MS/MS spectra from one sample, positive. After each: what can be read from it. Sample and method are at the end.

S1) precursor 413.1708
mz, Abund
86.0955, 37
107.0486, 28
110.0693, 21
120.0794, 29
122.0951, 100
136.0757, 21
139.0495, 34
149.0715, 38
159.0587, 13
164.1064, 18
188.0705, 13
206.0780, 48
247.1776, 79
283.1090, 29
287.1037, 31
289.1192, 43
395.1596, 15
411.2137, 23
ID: Likely formula C19H28N2O6S ([M+H]+, ion C19H29N2O6S+). This scan alone may not settle the call. Estimated probability 0.88. Observed at 3.7 min.
Chance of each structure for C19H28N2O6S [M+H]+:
- CC(C)(CO)C(O)C(=O)NCCC(=O)NCCSC(=O)Cc1ccc(O)cc1 (in silico), p=14%
- not listed, p=86%
Assigned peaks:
- 395.1596: C19H27N2O5S+ (H2O lost)
- 287.1037: C12H19N2O4S+
- 247.1776: C15H23N2O+
- 188.0705: C11H10NO2+
- 164.1064: C10H14NO+
- 159.0587: C6H11N2OS+
- 149.0715: C8H9N2O+
- 139.0495: C6H7N2O2+
- 136.0757: C8H10NO+
- 122.0951: C8H12N+
- 120.0794: C8H10N+
- 107.0486: C7H7O+
- 86.0955: C5H12N+

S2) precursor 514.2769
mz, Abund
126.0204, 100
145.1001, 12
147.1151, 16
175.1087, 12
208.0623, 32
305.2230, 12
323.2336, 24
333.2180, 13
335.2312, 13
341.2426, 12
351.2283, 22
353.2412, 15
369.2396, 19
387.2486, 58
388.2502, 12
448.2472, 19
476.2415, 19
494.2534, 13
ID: Likely formula C26H43NO7S ([M+H]+, ion C26H44NO7S+). This scan alone may not settle the call. Estimated probability 0.75. Observed at 4.3 min.
Chance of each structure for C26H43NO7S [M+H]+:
- 7-oxo-taurodeoxycholate, CC(CCC(=O)NCCS(=O)(=O)O)C1CCC2C3C(=O)CC4CC(O)CCC4(C)C3CC(O)C12C, p=49%
- not listed, p=51%
Assigned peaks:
- 448.2472: C25H38NO4S+ (CH6O3 lost)
- 387.2486: C24H35O4+
- 351.2283: C24H31O2+
- 341.2426: C23H33O2+
- 333.2180: C24H29O+
- 323.2336: C23H31O+
- 305.2230: C23H29+
- 208.0623: C7H14NO4S+
- 147.1151: C11H15+
- 145.1001: C11H13+
- 126.0204: C2H8NO3S+

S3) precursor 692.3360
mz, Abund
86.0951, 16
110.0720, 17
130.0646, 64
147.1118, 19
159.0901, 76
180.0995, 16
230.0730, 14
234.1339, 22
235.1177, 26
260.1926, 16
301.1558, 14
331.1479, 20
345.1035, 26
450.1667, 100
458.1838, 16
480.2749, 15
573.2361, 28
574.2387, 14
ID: Low-mass fragments fit 86.0951 C5H12N+. Commonly read as 86.0951 (leucine or isoleucine immonium), though other structures fit. Observed at 4.2 min.

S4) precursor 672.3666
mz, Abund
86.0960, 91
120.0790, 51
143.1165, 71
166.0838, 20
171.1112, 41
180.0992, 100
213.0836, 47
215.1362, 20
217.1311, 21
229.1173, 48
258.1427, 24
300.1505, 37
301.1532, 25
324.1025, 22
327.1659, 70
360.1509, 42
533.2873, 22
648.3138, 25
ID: Low-mass fragments fit 86.0960 C5H12N+. Commonly read as 86.0960 (leucine or isoleucine immonium), though other structures fit. Observed at 4.3 min.

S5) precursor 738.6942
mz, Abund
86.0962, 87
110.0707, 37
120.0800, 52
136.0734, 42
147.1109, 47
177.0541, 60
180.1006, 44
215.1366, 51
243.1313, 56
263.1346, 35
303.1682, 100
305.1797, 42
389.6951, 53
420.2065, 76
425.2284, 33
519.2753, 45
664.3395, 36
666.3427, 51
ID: Low-mass fragments fit 86.0962 C5H12N+. Commonly read as 86.0962 (leucine or isoleucine immonium), though other structures fit. Observed at 3.6 min.

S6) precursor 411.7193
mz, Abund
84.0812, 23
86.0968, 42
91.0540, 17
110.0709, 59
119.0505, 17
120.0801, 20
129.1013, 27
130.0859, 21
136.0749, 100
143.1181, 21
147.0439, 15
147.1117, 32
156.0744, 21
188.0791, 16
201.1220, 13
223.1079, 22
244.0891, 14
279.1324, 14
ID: Low-mass fragments fit 86.0968 C5H12N+, 84.0812 C5H10N+. Commonly read as 86.0968 (leucine or isoleucine immonium), 84.0812 (lysine or pipecolate immonium), though other structures fit. Observed at 3.0 min.

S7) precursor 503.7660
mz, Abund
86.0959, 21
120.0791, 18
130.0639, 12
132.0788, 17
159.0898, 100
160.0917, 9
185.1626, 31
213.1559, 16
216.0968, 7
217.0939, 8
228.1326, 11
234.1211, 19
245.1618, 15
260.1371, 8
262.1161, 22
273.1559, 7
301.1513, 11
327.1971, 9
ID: Low-mass fragments fit 86.0959 C5H12N+. Commonly read as 86.0959 (leucine or isoleucine immonium), though other structures fit. Observed at 4.4 min.

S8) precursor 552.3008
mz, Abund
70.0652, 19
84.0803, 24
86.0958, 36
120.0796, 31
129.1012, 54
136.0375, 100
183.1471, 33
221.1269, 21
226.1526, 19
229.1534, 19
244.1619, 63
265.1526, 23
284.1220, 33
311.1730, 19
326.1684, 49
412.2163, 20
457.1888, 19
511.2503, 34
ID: Low-mass fragments fit 86.0958 C5H12N+, 84.0803 C5H10N+, 70.0652 C4H8N+. Commonly read as 86.0958 (leucine or isoleucine immonium), 84.0803 (lysine or pipecolate immonium), 70.0652 (proline immonium), though other structures fit. Observed at 3.8 min.

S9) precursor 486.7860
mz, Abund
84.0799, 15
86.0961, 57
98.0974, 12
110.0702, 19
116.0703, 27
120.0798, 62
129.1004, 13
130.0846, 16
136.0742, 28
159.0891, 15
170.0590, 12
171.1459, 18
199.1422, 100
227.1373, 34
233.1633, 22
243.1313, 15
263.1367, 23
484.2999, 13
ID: Low-mass fragments fit 116.0703 C5H10NO2+, 98.0974 C6H12N+, 86.0961 C5H12N+, 84.0799 C5H10N+. Commonly read as 86.0961 (leucine or isoleucine immonium), though other structures fit. Observed at 3.5 min.

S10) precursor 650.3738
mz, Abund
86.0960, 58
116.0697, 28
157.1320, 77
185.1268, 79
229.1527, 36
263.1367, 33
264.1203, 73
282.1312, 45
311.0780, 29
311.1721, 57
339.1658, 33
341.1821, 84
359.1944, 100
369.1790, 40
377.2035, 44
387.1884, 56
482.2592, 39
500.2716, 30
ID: Low-mass fragments fit 116.0697 C5H10NO2+, 86.0960 C5H12N+. Commonly read as 86.0960 (leucine or isoleucine immonium), though other structures fit. Observed at 4.0 min.

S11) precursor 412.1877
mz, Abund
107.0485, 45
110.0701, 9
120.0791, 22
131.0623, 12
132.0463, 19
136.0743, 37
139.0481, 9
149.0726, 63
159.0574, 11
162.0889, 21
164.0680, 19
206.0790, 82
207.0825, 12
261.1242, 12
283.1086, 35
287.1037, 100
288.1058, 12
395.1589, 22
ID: Losses from the precursor: NH3 to 395.1589. Ranked ion formulas (unconfirmed): C19H30N3O5S+ (100% of fragment height). Top candidate: [M+H]+ of C19H29N3O5S. Under C19H30N3O5S+: assigned ions: 395.1589 C19H27N2O5S+, 287.1037 C12H19N2O4S+, 206.0790 C11H12NO3+, 164.0680 C9H10NO2+, 162.0889 C10H12NO+, 159.0574 C6H11N2OS+, 149.0726 C5H13N2OS+, 139.0481 C6H7N2O2+, 136.0743 C8H10NO+, 132.0463 C5H10NOS+, 131.0623 C5H11N2S+, 120.0791 C8H10N+, 110.0701 C5H8N3+, 107.0485 C7H7O+. Observed at 3.7 min.

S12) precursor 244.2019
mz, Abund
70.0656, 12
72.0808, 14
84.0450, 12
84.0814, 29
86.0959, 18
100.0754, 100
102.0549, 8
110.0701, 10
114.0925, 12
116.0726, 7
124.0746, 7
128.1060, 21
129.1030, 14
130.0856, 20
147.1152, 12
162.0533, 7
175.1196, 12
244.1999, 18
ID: Likely formula C12H25N3O2 ([M+H]+, ion C12H26N3O2+). Estimated probability 0.88. Observed at 0.5 min.
Chance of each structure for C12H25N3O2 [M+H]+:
- CCC(=O)NCCCCNCCCNC(C)=O (in silico), p=6%
- CC(=O)NCCCCCNCCCNC(C)=O (in silico), p=6%
- not listed, p=88%
Assigned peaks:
- 244.1999: C12H26N3O2+ (precursor)
- 147.1152: C11H15+ (CH11N3O2 lost)
- 130.0856: C6H12NO2+
- 129.1030: C6H13N2O+
- 128.1060: C7H14NO+
- 124.0746: C7H10NO+
- 114.0925: C6H12NO+
- 110.0701: C5H8N3+
- 102.0549: C4H8NO2+
- 100.0754: C5H10NO+
- 86.0959: C5H12N+
- 84.0814: C5H10N+
- 84.0450: C4H6NO+
- 72.0808: C4H10N+
- 70.0656: C4H8N+

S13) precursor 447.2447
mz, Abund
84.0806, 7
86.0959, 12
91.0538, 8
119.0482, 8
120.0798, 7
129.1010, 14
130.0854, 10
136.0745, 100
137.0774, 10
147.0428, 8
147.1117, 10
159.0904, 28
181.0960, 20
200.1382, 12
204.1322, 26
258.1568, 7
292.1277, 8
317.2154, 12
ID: Low-mass fragments fit 86.0959 C5H12N+, 84.0806 C5H10N+. Observed at 3.4 min.

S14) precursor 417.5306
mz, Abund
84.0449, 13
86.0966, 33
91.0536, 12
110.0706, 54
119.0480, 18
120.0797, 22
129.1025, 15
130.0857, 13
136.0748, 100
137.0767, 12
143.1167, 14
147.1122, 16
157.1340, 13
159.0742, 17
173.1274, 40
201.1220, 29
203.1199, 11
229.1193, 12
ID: Low-mass fragments fit 86.0966 C5H12N+, 84.0449 C4H6NO+. Commonly read as 86.0966 (leucine or isoleucine immonium), though other structures fit. Observed at 3.0 min.

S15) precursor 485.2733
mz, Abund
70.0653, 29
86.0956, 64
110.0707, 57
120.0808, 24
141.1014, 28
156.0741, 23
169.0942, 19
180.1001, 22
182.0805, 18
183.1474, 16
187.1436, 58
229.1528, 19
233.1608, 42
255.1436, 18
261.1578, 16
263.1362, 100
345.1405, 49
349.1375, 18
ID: Low-mass fragments fit 86.0956 C5H12N+, 70.0653 C4H8N+. Commonly read as 86.0956 (leucine or isoleucine immonium), 70.0653 (proline immonium), though other structures fit. Observed at 4.0 min.

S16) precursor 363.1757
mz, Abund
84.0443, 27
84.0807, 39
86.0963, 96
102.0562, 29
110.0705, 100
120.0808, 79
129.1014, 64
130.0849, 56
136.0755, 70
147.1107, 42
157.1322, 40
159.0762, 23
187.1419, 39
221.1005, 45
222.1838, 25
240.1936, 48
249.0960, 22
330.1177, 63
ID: Losses from the precursor: C6H8O6 to 187.1419. Low-mass fragments fit 147.1107 C6H15N2O2+, 102.0562 C4H8NO2+, 86.0963 C5H12N+, 84.0807 C5H10N+. Commonly read as 86.0963 (leucine or isoleucine immonium), 84.0807 (lysine or pipecolate immonium), though other structures fit. Ranked ion formulas (unconfirmed): C15H27N2O8+ (94% of fragment height). Observed at 2.8 min.

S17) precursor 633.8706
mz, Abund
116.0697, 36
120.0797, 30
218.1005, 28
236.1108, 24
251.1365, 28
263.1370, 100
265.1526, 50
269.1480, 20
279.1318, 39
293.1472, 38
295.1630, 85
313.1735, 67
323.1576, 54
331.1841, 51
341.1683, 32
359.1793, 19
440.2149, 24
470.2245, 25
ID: Low-mass fragments fit 116.0697 C5H10NO2+. Observed at 3.5 min.

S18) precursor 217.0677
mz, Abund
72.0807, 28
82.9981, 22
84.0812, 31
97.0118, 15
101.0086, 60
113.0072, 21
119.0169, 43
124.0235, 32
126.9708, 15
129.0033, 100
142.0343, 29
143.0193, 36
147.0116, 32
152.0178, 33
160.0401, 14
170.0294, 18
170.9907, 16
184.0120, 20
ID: Losses from the precursor: C2H5NO2 to 142.0343. Observed at 0.3 min.

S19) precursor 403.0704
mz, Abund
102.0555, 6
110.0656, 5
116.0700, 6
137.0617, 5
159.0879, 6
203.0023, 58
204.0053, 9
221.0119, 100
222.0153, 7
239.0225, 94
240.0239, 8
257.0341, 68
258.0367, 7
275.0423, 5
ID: Low-mass fragments fit 116.0700 C5H10NO2+, 102.0555 C4H8NO2+. Ranked ion formulas (unconfirmed): C17H15N4O6S+ (96% of fragment height). Observed at 1.8 min.

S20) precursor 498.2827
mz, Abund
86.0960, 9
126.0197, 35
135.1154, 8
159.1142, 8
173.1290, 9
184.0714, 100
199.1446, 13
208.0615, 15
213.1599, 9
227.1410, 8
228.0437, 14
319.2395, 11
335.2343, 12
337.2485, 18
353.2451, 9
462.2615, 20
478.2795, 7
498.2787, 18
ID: Losses from the precursor: 2 H2O to 462.2615. Low-mass fragments fit 86.0960 C5H12N+. Observed at 4.3 min.

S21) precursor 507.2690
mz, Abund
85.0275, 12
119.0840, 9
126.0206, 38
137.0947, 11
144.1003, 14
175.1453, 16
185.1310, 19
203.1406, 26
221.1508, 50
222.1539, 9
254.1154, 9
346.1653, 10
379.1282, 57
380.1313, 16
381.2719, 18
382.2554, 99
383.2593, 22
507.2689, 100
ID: Tentative composition C23H43N2O8S+. Estimated probability 0.69. Observed at 4.1 min.
Chance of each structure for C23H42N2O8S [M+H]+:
- C[N+](C)(C)CC(CC(=O)[O-])OC(=O)CCCCCCCC=CCCCC(=O)NCCS(=O)(=O)O (in silico), p=18%
- not listed, p=82%
Assigned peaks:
- 507.2689: C23H43N2O8S+ (precursor)
- 382.2554: C21H36NO5+
- 346.1653: C16H28NO5S+
- 254.1154: C16H16NO2+
- 203.1406: C14H19O+
- 185.1310: C14H17+
- 144.1003: C7H14NO2+
- 137.0947: C9H13O+
- 126.0206: C2H8NO3S+
- 119.0840: C9H11+
- 85.0275: C4H5O2+

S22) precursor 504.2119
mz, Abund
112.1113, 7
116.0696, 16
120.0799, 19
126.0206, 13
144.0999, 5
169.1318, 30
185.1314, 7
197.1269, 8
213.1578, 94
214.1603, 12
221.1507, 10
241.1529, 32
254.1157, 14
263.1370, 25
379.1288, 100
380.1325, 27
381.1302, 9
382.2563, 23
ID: Low-mass fragments fit 116.0696 C5H10NO2+, 112.1113 C7H14N+. Observed at 4.1 min.

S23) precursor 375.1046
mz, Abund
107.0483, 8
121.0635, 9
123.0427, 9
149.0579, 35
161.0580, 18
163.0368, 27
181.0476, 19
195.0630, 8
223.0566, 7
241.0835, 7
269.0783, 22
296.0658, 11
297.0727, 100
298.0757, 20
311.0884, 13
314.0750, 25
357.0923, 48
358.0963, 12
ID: Likely formula C19H18O8 ([M+H]+, ion C19H19O8+). Estimated probability 0.88. Observed at 3.8 min.
Assigned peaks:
- 357.0923: C19H17O7+ (H2O lost)
- 311.0884: C18H15O5+ (CH2O2 + H2O lost)
- 297.0727: C17H13O5+ (C2H6O3 lost)
- 269.0783: C16H13O4+
- 241.0835: C15H13O3+
- 223.0566: C11H11O5+
- 195.0630: C10H11O4+
- 181.0476: C9H9O4+
- 163.0368: C9H7O3+
- 161.0580: C10H9O2+
- 149.0579: C9H9O2+
- 123.0427: C7H7O2+
- 121.0635: C8H9O+
- 107.0483: C7H7O+

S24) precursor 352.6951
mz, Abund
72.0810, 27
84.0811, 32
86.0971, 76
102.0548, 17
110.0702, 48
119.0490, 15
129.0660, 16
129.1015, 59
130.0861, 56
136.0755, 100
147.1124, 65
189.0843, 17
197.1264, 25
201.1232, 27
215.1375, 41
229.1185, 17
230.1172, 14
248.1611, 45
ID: Low-mass fragments fit 102.0548 C4H8NO2+, 86.0971 C5H12N+, 84.0811 C5H10N+, 72.0810 C4H10N+. Commonly read as 86.0971 (leucine or isoleucine immonium), 84.0811 (lysine or pipecolate immonium), though other structures fit. Observed at 2.5 min.

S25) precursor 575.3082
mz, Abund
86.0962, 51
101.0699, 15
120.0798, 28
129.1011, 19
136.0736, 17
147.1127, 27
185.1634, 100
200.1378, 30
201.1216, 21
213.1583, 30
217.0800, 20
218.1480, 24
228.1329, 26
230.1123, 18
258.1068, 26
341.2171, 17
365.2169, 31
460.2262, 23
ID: Low-mass fragments fit 101.0699 C4H9N2O+, 86.0962 C5H12N+. Commonly read as 86.0962 (leucine or isoleucine immonium), though other structures fit. Observed at 3.4 min.

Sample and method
Sample origin: Mus musculus
Acquired on: maXis
Preparation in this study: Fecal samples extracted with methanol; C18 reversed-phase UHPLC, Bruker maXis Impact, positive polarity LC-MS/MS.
Material: feces
Method: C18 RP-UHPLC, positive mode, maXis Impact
Extract: methanol
Dataset: SEED Mouse Fecal
Repository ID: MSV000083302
